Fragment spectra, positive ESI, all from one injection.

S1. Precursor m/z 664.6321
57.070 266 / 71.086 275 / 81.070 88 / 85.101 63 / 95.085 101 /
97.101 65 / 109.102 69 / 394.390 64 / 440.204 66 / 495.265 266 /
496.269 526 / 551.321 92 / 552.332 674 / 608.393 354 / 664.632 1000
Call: Small ions: 109.102 C8H13+, 97.101 C7H13+, 95.085 C7H11+, 85.101 C6H13+, 81.070 C6H9+, 71.086 C5H11+, 57.070 C4H9+.

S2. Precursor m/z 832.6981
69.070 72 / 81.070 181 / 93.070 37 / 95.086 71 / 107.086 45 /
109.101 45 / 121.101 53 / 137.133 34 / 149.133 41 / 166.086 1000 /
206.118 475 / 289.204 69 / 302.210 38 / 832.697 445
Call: Small ions: 121.101 C9H13+, 95.086 C7H11+, 81.070 C6H9+, 69.070 C5H9+.

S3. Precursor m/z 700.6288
55.018 152 C3H3O+ / 89.006 134 C3H5OS+ / 115.021 152 C5H7OS+ / 143.016 1000 C6H7O2S+ / 161.026 96 C6H9O3S+ /
413.309 96
Call: Ion formula probably C42H86NO4S+. Estimated probability 0.58.
Ranked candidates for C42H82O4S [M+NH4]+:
- 20% CC(C)CCCCCCCCCCCCCCCOC(=O)CCSCCC(=O)OCCCCCCCCCCCCCCCC(C)C
- 11% octadecyl 3-(3-octadecoxy-3-oxopropyl)sulfanylpropanoate, CCCCCCCCCCCCCCCCCCOC(=O)CCSCCC(=O)OCCCCCCCCCCCCCCCCCC
- 7% CCCCCCCCC(CCCCCCCC)COC(=O)CCSCCC(=O)OCC(CCCCCCCC)CCCCCCCC
- 62% something else

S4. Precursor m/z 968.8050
184.073 1000 C5H15NO4P+ / 237.007 40 / 273.718 41 / 645.063 49 / 645.162 51
Call: Tentatively CCCCC=CCCCCCCCC(=O)OC(COC=CCCCCCCCCCCCCCCCCCCCCCCCCCCCC)COP(=O)(O)OCCNC(=O)CCCCCCC or a related isomer (C57H110NO8P, [M+H]+). Estimated probability 0.51.

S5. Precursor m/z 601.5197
67.054 179 C5H7+ / 69.070 151 C5H9+ / 81.070 274 C6H9+ / 83.086 149 C6H11+ / 89.060 62 /
93.070 54 C7H9+ / 95.086 349 C7H11+ / 97.101 139 C7H13+ / 107.085 70 C8H11+ / 109.101 178 C8H13+ /
111.117 71 C8H15+ / 121.101 130 C9H13+ / 123.117 92 C9H15+ / 133.086 54 / 135.116 111 C10H15+ /
149.133 91 C11H17+ / 163.149 67 C12H19+ / 247.242 52 C18H31+ / 263.237 85 C18H31O+ / 265.253 107 C18H33O+ /
404.848 67 / 601.519 1000 C39H69O4+ (precursor)
Call: Ion formula probably C39H69O4+.

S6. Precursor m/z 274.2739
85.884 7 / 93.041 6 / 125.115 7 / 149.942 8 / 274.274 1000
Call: Ion formula probably C16H36NO2+.

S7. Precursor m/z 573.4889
55.055 57 C4H7+ / 57.930 33 / 67.054 223 C5H7+ / 69.070 54 C5H9+ / 81.070 286 C6H9+ /
83.086 81 C6H11+ / 93.070 62 C7H9+ / 95.086 281 C7H11+ / 97.101 94 C7H13+ / 109.101 50 C8H13+ /
121.101 91 C9H13+ / 123.117 169 C9H15+ / 135.116 89 C10H15+ / 138.875 42 / 176.126 43 /
198.166 44 / 220.150 44 / 237.222 63 C16H29O+ / 318.687 52 / 319.046 41 /
542.269 48 / 573.489 1000 C37H65O4+ (precursor)
Call: Ion formula probably C37H65O4+. The call may need more than this one scan. Estimated probability 0.69.

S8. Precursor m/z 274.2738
50.049 7 / 256.264 13 C16H34NO+ (loss of H2O) / 274.274 1000 C16H36NO2+ (precursor)
Call: Ion formula probably C16H36NO2+. A better scan would help confirm this. Estimated probability 0.90.
Ranked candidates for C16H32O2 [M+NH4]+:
- 30% Palmitic acid, CCCCCCCCCCCCCCCC(=O)O
- 6% Ethyl myristate, CCCCCCCCCCCCCC(=O)OCC
- 3% Methyl pentadecanoate, CCCCCCCCCCCCCCC(=O)OC
- 61% something else

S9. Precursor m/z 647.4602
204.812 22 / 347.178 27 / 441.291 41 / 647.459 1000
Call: [M+H]+ of C42H63O3P; best candidate, uncertain: Irgafos 168, CC(C)(C)c1ccc(OP(Oc2ccc(C(C)(C)C)cc2C(C)(C)C)Oc2ccc(C(C)(C)C)cc2C(C)(C)C)c(C(C)(C)C)c1. Estimated probability 0.67.
Ranked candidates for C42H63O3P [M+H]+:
- 67% Irgafos 168, CC(C)(C)c1ccc(OP(Oc2ccc(C(C)(C)C)cc2C(C)(C)C)Oc2ccc(C(C)(C)C)cc2C(C)(C)C)c(C(C)(C)C)c1
- 33% something else

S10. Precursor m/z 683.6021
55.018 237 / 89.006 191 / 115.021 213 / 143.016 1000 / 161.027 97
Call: Ranked ion formulas (unconfirmed): C42H83O4S+ (82% of fragment height). Small ions: 55.018 C3H3O+.

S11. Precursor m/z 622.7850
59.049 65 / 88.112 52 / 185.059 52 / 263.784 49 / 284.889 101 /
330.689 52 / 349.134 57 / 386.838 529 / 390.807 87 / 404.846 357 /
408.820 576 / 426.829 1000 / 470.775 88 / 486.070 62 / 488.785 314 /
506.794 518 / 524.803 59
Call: Reads as inorganic or metal-containing ion. Estimated probability 0.80.

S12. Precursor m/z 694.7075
62.884 50 / 107.861 53 / 186.953 67 / 191.083 57 / 244.298 61 /
271.083 56 / 330.289 62 / 340.357 66 C22H46NO+ / 594.846 68 / 676.696 1000 C45H90NO2+ (loss of H2O)
Call: Likely the lipid Cer 45:0;O2 (C45H91NO3, [M+H]+). Estimated probability 0.80.

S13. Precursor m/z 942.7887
87.864 33 / 139.884 32 / 184.073 1000 C5H15NO4P+ / 313.274 40 / 349.294 34 /
642.292 37
Call: Ion formula probably C55H109NO8P+. Class: Glycerophospholipids. Estimated probability 0.79.

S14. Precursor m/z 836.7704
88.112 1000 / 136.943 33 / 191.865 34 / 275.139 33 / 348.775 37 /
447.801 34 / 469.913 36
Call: Ion formula probably C52H102NO6+. Estimated probability 0.71.

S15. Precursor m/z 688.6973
67.058 53 / 78.890 54 / 89.060 347 / 97.054 61 / 133.086 516 /
134.022 63 / 177.113 74 / 264.269 118 C18H34N+ / 280.303 63 / 292.300 1000 C20H38N+ /
320.332 211 C22H42N+ / 407.689 68 / 688.702 92 C46H90NO2+ (precursor)
Call: Tentatively the lipid Cer 46:1;O2 (C46H91NO3, [M+H-H2O]+). Estimated probability 0.62.

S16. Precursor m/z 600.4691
59.050 67 C3H7O+ / 89.060 821 C4H9O2+ / 133.086 919 C6H13O3+ / 140.102 63 / 177.112 148 C8H17O4+ /
284.889 138 / 386.837 617 / 404.847 1000 / 415.253 353 C18H39O10+ (loss of C12H27N) / 422.775 68
Call: [M+NH4]+ of C30H62O10; probably Polidocanol, CCCCCCCCCCCCOCCOCCOCCOCCOCCOCCOCCOCCOCCO or a near isomer. Estimated probability 0.88.
Ranked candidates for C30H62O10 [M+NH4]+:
- 88% Polidocanol, CCCCCCCCCCCCOCCOCCOCCOCCOCCOCCOCCOCCOCCO
- 12% something else

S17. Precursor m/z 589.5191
75.016 111 / 81.070 188 C6H9+ / 95.086 239 C7H11+ / 97.102 255 C7H13+ / 97.136 130 /
109.101 236 C8H13+ / 187.239 117 / 368.651 188 / 533.972 135 / 589.520 1000 C38H69O4+ (precursor)
Call: Ion formula probably C38H69O4+.

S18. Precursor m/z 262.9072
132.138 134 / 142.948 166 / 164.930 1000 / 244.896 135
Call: Reads as inorganic or metal-containing ion. Estimated probability 0.80.

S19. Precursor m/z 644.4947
61.046 64 / 89.060 732 C4H9O2+ / 133.086 1000 C6H13O3+ / 168.183 91 / 177.112 501 C8H17O4+ /
178.107 101 C7H16NO4+ / 187.152 84 / 197.082 108 / 209.760 84 / 263.114 88 /
265.831 78 / 459.281 154 C20H43O11+ (loss of C12H27N)
Call: Ion C32H70NO11+, likely [M+NH4]+ of C32H66O11; structure open. Estimated probability 0.86.
Ranked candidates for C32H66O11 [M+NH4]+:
- 37% CCCCCCCCCCCCOCCOCCOCCOCCOCCOCCOCCOCCOCCOCCO
- 6% CC(C)CC(C)CC(CC(C)C)OCCOCCOCCOCCOCCOCCOCCOCCOCCOCCO
- 4% CCCCCCCCCCC(C)OCCOCCOCCOCCOCCOCCOCCOCCOCCOCCO (in silico)
- 53% something else

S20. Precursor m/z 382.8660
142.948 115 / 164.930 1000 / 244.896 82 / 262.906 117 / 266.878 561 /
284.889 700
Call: Reads as inorganic or metal-containing ion. Estimated probability 0.80.

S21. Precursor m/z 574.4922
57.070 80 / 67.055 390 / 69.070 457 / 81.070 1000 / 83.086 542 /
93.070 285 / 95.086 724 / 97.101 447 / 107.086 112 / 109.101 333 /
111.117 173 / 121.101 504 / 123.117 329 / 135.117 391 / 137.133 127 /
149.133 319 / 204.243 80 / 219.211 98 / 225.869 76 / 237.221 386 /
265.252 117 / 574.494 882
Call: Small ions: 149.133 C11H17+, 137.133 C10H17+, 135.117 C10H15+, 123.117 C9H15+, 121.101 C9H13+, 111.117 C8H15+, 109.101 C8H13+, 107.086 C8H11+, 97.101 C7H13+, 95.086 C7H11+, 93.070 C7H9+, 83.086 C6H11+, 81.070 C6H9+, 69.070 C5H9+, 67.055 C5H7+, 57.070 C4H9+.

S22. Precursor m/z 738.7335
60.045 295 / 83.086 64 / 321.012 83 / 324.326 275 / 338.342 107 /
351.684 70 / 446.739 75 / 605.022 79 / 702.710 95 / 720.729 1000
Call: Small ions: 83.086 C6H11+, 60.045 C2H6NO+.

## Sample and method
Sample origin: Homo sapiens
Instrument: Thermo Q Exactive Orbitrap
Extract: butanol-methanol 1:1
Genotype: THEM6 knockout 1 (CRISPR)
Material: prostate cancer cells
Strain: 22Rv1
Sample metadata: chromatography: Reversed phase; Acquity CSH C18 (100 x 2.1mm, 1.7um); condition: 22rv1_T6_KO1
Dataset: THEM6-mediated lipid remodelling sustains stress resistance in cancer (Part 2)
